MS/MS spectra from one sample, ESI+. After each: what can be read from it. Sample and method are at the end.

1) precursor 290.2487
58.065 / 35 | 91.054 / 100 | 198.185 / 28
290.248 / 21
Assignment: Ion C19H32NO+, likely [M]+ of C19H32NO; structure open. Class: Benzene and substituted derivatives. (p = 0.86). Eluted at 5.9 min.
Annotated peaks: 58.065: C3H8N+; 91.054: C7H7+; 198.185: C12H24NO+ (C7H8 lost); 290.248: C19H32NO+ precursor
Possible structures for C19H32NO [M]+ (probability): CC(=O)CCCCCCCC[N+](C)(C)Cc1ccccc1 (in silico): 0.23; other: 0.77

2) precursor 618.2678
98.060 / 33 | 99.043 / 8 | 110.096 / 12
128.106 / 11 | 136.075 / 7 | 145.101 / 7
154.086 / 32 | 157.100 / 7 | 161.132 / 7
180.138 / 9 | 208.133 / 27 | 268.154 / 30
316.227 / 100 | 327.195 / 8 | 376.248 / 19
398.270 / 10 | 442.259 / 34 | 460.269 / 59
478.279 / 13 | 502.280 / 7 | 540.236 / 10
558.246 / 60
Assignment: Ion C30H45KNO10+, likely [M+K]+ of C30H45NO10; structure open. (p = 0.82). Eluted at 6.0 min.
Annotated peaks: 98.060: C5H8NO+; 99.043: C5H7O2+; 110.096: C7H12N+; 128.106: C7H14NO+; 136.075: C8H10NO+; 145.101: C11H13+; 154.086: C8H12NO2+; 157.100: C12H13+; 161.132: C12H17+; 180.138: C11H18NO+; 208.133: C12H18NO2+; 268.154: C14H22NO4+; 316.227: C20H30NO2+; 327.195: C21H27O3+; 376.248: C22H34NO4+; 398.270: C25H36NO3+; 442.259: C26H36NO5+; 478.279: C26H40NO7+; 502.280: C28H40NO7+; 540.236: C28H39KNO7+ (C2H6O3 lost); 558.246: C28H41KNO8+ (C2H4O2 lost)
Possible structures for C30H45NO10 [M+K]+ (probability): CC(=O)OCC1(O)CC(C=CC(C)=CCC2OC(C)C(NC(=O)C=CC(C)OC(C)=O)CC2C)OC(CC(=O)O)C1: 0.28; other: 0.72

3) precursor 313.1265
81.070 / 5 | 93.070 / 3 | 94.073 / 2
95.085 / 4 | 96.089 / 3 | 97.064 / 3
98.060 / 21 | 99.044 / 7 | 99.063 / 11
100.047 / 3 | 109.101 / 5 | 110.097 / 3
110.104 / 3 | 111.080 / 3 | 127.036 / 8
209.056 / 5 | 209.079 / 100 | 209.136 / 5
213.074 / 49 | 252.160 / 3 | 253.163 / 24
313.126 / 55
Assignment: Tentatively COC(=O)CC(C)OC(=O)CC(C)OC(=O)CC(C)O (C13H22O7, [M+Na]+). (p = 0.56). Eluted at 6.0 min.
Annotated peaks: 81.070: C6H9+; 95.085: C7H11+; 99.044: C5H7O2+; 109.101: C8H13+; 127.036: C4H8NaO3+; 209.079: C9H14NaO4+; 213.074: C8H14NaO5+; 313.126: C13H22NaO7+ precursor
Possible structures for C13H22O7 [M+Na]+ (probability): COC(=O)CC(C)OC(=O)CC(C)OC(=O)CC(C)O: 0.56; other: 0.44

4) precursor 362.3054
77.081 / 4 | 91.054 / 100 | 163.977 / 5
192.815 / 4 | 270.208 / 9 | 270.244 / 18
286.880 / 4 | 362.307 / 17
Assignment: Composition C23H40NO2+; not identified further. This scan alone may not settle the call. (p = 0.97). Eluted at 6.0 min.
Annotated peaks: 91.054: C7H7+; 362.307: C23H40NO2+ precursor

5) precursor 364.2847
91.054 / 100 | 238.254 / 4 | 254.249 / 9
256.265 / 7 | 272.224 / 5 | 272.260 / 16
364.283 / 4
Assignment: Ion C22H38NO3+, likely [M]+ of C22H38NO3; structure open. (p = 0.84). Eluted at 6.1 min.
Annotated peaks: 91.054: C7H7+; 238.254: C16H32N+; 254.249: C16H32NO+; 364.283: C22H38NO3+ precursor
Possible structures for C22H38NO3 [M]+ (probability): C[N+](C)(CCCCCCCCCCCC(O)C(=O)O)Cc1ccccc1 (in silico): 0.15; other: 0.85

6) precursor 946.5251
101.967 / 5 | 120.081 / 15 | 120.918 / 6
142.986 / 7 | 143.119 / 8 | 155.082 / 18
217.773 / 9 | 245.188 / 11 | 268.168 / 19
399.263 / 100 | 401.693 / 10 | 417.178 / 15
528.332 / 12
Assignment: Fragments with one fitting formula: 155.082 C7H11N2O2+, 120.081 C8H10N+. Formula: undetermined. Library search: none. Eluted at 6.2 min.

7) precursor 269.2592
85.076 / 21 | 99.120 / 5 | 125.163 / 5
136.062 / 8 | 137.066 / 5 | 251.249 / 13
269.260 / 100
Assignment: Tentative composition C16H33N2O+. (p = 0.87). Eluted at 6.2 min.
Annotated peaks: 85.076: C4H9N2+; 251.249: C16H31N2+ (H2O lost); 269.260: C16H33N2O+ precursor
Possible structures for C16H32N2O [M+H]+ (probability): 2-(2-undecyl-4,5-dihydroimidazol-1-yl)ethanol, CCCCCCCCCCCC1=NCCN1CCO: 0.14; 3-(5-decyl-4,5-dihydro-1H-imidazol-2-yl)propan-1-ol, CCCCCCCCCCC1CN=C(CCCO)N1: 0.06; other: 0.80

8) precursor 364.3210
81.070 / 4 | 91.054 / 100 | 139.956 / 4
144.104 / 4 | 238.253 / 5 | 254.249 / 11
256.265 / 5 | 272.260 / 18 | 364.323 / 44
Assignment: Tentatively benzoxonium chloride, CCCCCCCCCCCC[N+](CCO)(CCO)Cc1ccccc1 or a related isomer (C23H42NO2, [M]+). Class: Benzene and substituted derivatives. (p = 0.61). Eluted at 6.2 min.
Annotated peaks: 81.070: C6H9+; 91.054: C7H7+; 238.253: C16H32N+; 254.249: C16H32NO+; 364.323: C23H42NO2+ precursor
Possible structures for C23H42NO2 [M]+ (probability): benzoxonium chloride, CCCCCCCCCCCC[N+](CCO)(CCO)Cc1ccccc1: 0.61; C[N+](C)(CCCCCCCCCCCCC(O)CO)Cc1ccccc1 (in silico): 0.06; other: 0.33

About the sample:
Sample origin: Burkholderia
Instrument: Orbitrap ID-X
Medium: M9
Method: Orbitrap ID-X LC-MS/MS
Extract: methanol pellet extraction
Title: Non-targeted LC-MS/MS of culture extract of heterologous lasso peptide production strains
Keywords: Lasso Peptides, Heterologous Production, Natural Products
